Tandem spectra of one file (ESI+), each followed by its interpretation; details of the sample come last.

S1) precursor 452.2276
strong (>30%): 109.0654 [C7H9O+] 279.1377 297.1492 311.1645 [C20H23O3+] 325.1436 [C20H21O4+] 329.1747 [C20H25O4+] 339.1593 [C21H23O4+] 343.1542 [C20H23O5+] 357.1702 [C21H25O5+ (loss of C2H9NO3)] 367.1535 371.1853 [C22H27O5+ (loss of CH7NO3)] 375.1812 [C21H27O6+ (loss of C2H7NO2)] 385.1647 [C22H25O6+ (loss of CH9NO2)] 389.1968 [C22H29O6+ (loss of CH5NO2)] 399.1761 403.1788 417.1886 435.2044
Assignment: Ion C23H34NO8+, likely [M+NH4]+ of C23H30O8; structure open. Class: Prenol lipids. A better scan would help confirm this. It comes off at 8.1 min.

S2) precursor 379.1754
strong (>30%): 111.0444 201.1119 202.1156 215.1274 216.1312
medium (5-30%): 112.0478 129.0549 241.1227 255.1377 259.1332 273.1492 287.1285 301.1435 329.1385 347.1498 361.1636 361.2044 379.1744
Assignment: Ion C20H27O7+, likely [M+H]+ of C20H26O7; structure open. It comes off at 8.1 min.

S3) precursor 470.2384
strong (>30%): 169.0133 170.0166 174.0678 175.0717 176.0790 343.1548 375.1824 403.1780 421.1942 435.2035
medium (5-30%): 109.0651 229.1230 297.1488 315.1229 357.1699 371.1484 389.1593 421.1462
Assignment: Ion C23H36NO9+, likely [M+NH4]+ of C23H32O9; structure open. It comes off at 8.2 min.

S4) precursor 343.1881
strong (>30%): 83.0862 [C6H11+] 98.9847 [H4O4P+] 101.0965 [C6H13O+] 125.0001 [C2H6O4P+] 143.0105 [C2H8O5P+] 243.0993 [C8H20O6P+]
medium (5-30%): 89.0603 [C4H9O2+] 169.0263 [C4H10O5P+] 187.0367 [C4H12O6P+] 199.0731 [C6H16O5P+] 343.1880 [precursor]
Assignment: [M+H]+ of C14H31O7P; best candidate, uncertain: bis(2-butoxyethyl) 2-hydroxyethyl phosphate, CCCCOCCOP(=O)(OCCO)OCCOCCCC. It comes off at 8.2 min.
Chance of each structure for C14H31O7P [M+H]+: bis(2-butoxyethyl) 2-hydroxyethyl phosphate, CCCCOCCOP(=O)(OCCO)OCCOCCCC (63%); CCCCOCCOCCOP(=O)(O)OCCOCCCC (in silico) (5%); other (32%)

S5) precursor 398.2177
strong (>30%): 235.0736 243.1387 257.1537 [C17H21O2+] 271.1334 [C17H19O3+] 275.1283 285.1492 [C18H21O3+] 289.1437 [C17H21O4+] 303.1594 [C18H23O4+ (loss of C2H9NO3)] 317.1755 [C19H25O4+ (loss of CH7NO3)] 321.1335 [C17H21O6+ (loss of C3H11NO)] 321.1703 [C18H25O5+ (loss of C2H7NO2)] 331.1545 [C19H23O5+ (loss of CH9NO2)] 335.1853 [C19H27O5+ (loss of CH5NO2)] 345.1698 [C20H25O5+ (loss of 2 H2O + NH3)] 349.1274 349.1655 [C19H25O6+ (loss of CH7NO)] 363.1808 [C20H27O6+ (loss of H2O + NH3)] 381.1942
Assignment: Ion C20H32NO7+, likely [M+NH4]+ of C20H28O7; structure open. It comes off at 8.2 min.

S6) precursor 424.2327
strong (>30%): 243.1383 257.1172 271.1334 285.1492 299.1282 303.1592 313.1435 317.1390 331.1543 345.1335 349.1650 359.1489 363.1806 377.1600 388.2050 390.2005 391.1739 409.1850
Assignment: Best ion formula, uncertain: C22H34NO7+. It comes off at 8.3 min.

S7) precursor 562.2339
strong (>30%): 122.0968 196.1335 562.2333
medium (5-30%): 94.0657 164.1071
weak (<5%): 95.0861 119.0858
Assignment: Formula candidates: C21H40NO16+ 0.86; C34H32N3O5+ 0.12. Assuming C21H40NO16+: peaks explained: 196.1335 C11H18NO2+, 164.1071 C10H14NO+, 122.0968 C8H12N+, 119.0858 C9H11+, 95.0861 C7H11+, 94.0657 C6H8N+. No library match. It comes off at 8.3 min.

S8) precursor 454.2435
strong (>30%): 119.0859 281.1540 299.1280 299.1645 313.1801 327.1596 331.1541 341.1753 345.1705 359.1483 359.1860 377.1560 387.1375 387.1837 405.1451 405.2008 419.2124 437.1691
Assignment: Ion formula C23H36NO8+; adduct and structure open. It comes off at 8.3 min.

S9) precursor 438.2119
strong (>30%): 255.1384 [C17H19O2+] 269.1541 [C18H21O2+] 283.1335 297.1488 [C19H21O3+] 301.1436 [C18H21O4+] 311.1282 [C19H19O4+] 315.1597 [C19H23O4+] 325.1442 [C20H21O4+] 329.1378 343.1539 [C20H23O5+ (loss of C2H9NO3)] 343.1914 [C21H27O4+ (loss of CH5NO4)] 361.1648 [C20H25O6+ (loss of C2H7NO2)] 371.1487 375.1797 389.1577 403.1658 403.2184 421.1793
Assignment: Best ion formula, uncertain: C22H32NO8+. Another ion of the same compound would help confirm this. It comes off at 8.4 min.

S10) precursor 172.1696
strong (>30%): 172.1697 [precursor]
medium (5-30%): 116.1074 [C6H14NO+ (loss of C4H8)] 130.1592 [C8H20N+ (loss of C2H2O)]
Assignment: Ion C10H22NO+, likely [M+H]+ of C10H21NO; structure open. It comes off at 8.4 min.
Chance of each structure for C10H21NO [M+H]+: N,N-Dibutylacetamide, CCCCN(CCCC)C(C)=O (39%); other (61%)

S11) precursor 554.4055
strong (>30%): 554.4059 [precursor]
medium (5-30%): 95.0861 [C7H11+] 107.0858 [C8H11+] 156.1022 [C8H14NO2+] 238.1804 [C14H24NO2+] 294.2065 [C17H28NO3+] 312.2168 444.3472 [C28H46NO3+] 462.3586 [C28H48NO4+ (loss of C3H8O3)] 500.3723 518.3845 [C31H52NO5+ (loss of 2 H2O)] 536.3951 [C31H54NO6+ (loss of H2O)]
weak (<5%): 105.0702 [C8H9+] 119.0860 [C9H11+] 121.1016 [C9H13+] 133.1013 [C10H13+] 147.1166 [C11H15+] 480.3664
Assignment: Ion C31H56NO7+, likely [M+H]+ of C31H55NO7; structure open. It comes off at 8.4 min.

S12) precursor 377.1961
strong (>30%): 119.0857 [C9H11+] 171.1171 [C13H15+] 173.0961 [C12H13O+] 211.1125 [C15H15O+] 225.0921 239.1429 [C17H19O+] 257.1173 [C16H17O3+] 285.1132 285.1494 [C18H21O3+ (loss of C3H8O3)] 299.1649 [C19H23O3+ (loss of C2H6O3)] 313.1803 [C20H25O3+ (loss of CH2O2 + H2O)] 317.1399 [C18H21O5+ (loss of C3H8O)] 341.1757 [C21H25O4+ (loss of 2 H2O)] 345.1336 345.1715 [C20H25O5+ (loss of CH4O)] 359.1537 359.1941 377.1973 [precursor]
Assignment: Ion C21H29O6+, likely [M+H]+ of C21H28O6; structure open. Class: Prenol lipids. It comes off at 8.4 min.
Chance of each structure for C21H28O6 [M+H]+: COC1=C(C)C2CC(=O)OC3CC4C(C)CC(=O)C(O)C4(C)C(C1=O)C32C (16%); COC1OCC23CCCC1(C)C2CC(O)C1=C3C(=O)C(O)=C(C(C)C)C1=O (3%); other (81%)

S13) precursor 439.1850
strong (>30%): 223.0425 323.1393 [C19H19N2O3+] 361.1565 [C22H21N2O3+ (loss of C2H6O3)] 365.1499 [C21H21N2O4+ (loss of C3H6O2)] 397.1766 [C22H25N2O5+ (loss of C2H2O)] 439.1828 [precursor]
medium (5-30%): 107.0859 [C8H11+] 119.0857 [C9H11+] 135.0808 [C9H11O+] 173.0962 [C12H13O+] 240.0687 305.1298 [C19H17N2O2+] 311.1349 337.1544 347.1455 389.1533 407.1663 421.1767 [C24H25N2O5+ (loss of H2O)]
Assignment: Ion C24H27N2O6+, likely [M+H]+ of C24H26N2O6; structure open. It comes off at 8.5 min.

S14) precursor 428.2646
strong (>30%): 95.0497 [C6H7O+] 165.0911 [C10H13O2+] 197.1173 [C11H17O3+]
medium (5-30%): 83.0498 [C5H7O+] 93.0704 [C7H9+] 95.0860 [C7H11+] 107.0860 [C8H11+] 109.0652 [C7H9O+] 123.0807 [C8H11O+] 125.0599 [C7H9O2+] 137.0962 [C9H13O+] 139.1119 [C9H15O+] 140.1071 [C8H14NO+] 157.0861 [C8H13O3+] 161.0961 [C11H13O+] 189.0911 [C12H13O2+] 214.1439 [C11H20NO3+] 285.1848
Assignment: Ion C22H38NO7+, likely [M+H]+ of C22H37NO7; structure open. It comes off at 8.5 min.

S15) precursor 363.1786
strong (>30%): 115.0755 [C6H11O2+] 143.0703 [C7H11O3+] 171.1172 [C13H15+] 197.1329 [C15H17+] 211.1123 [C15H15O+] 215.1065 [C14H15O2+] 240.2326 241.2355 243.1381 [C16H19O2+] 257.1534 [C17H21O2+] 271.1331 [C17H19O3+ (loss of C3H8O3)] 285.1487 [C18H21O3+ (loss of C2H6O3)] 299.1644 [C19H23O3+ (loss of CH2O2 + H2O)] 303.1595 [C18H23O4+ (loss of C2H4O2)] 317.1754 [C19H25O4+ (loss of CH2O2)] 331.1538 345.1693 363.1804 [precursor]
Assignment: Ion C20H27O6+, likely [M+H]+ of C20H26O6; structure open. It comes off at 8.6 min.

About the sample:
Source given for the study: environmental samples
Instrument: Q Exactive
Preparation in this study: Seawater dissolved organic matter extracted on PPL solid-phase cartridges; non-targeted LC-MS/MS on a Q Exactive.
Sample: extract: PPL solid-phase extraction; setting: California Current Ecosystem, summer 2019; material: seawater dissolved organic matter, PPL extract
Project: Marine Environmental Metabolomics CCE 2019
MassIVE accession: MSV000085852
